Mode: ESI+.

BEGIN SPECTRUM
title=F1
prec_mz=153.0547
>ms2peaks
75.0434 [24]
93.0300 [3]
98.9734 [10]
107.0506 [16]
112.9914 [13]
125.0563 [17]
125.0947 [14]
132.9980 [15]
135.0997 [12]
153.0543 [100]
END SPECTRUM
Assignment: Likely formula C8H8O3 ([M+H]+, ion C8H9O3+). Eluted at 68 s.

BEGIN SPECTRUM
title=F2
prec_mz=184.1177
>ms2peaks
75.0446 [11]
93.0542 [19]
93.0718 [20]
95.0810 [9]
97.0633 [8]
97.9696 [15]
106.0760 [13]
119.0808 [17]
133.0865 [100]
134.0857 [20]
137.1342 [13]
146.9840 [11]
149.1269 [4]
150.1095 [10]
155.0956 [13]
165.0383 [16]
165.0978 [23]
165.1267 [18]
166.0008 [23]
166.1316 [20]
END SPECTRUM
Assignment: Losses from the precursor: C3H9NO2 to 93.0542. Low-mass fragments fit 119.0808 C4H11N2O2+, 93.0542 C3H9O3+. No formula scored well. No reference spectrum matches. Eluted at 51 s.

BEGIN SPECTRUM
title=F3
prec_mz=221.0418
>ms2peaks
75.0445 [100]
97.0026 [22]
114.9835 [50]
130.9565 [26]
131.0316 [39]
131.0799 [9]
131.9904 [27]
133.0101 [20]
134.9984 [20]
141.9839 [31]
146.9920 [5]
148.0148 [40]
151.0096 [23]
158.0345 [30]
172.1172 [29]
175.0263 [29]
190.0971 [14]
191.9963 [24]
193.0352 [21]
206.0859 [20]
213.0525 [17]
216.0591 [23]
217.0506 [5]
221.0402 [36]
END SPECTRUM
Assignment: Tentative composition C6H14KO6+. Another ion of the same compound would help confirm this. Much of the strong signal is not assigned to this ion. Eluted at 46 s.

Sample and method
Mass spectrometer: maXis
Run type: blank
Data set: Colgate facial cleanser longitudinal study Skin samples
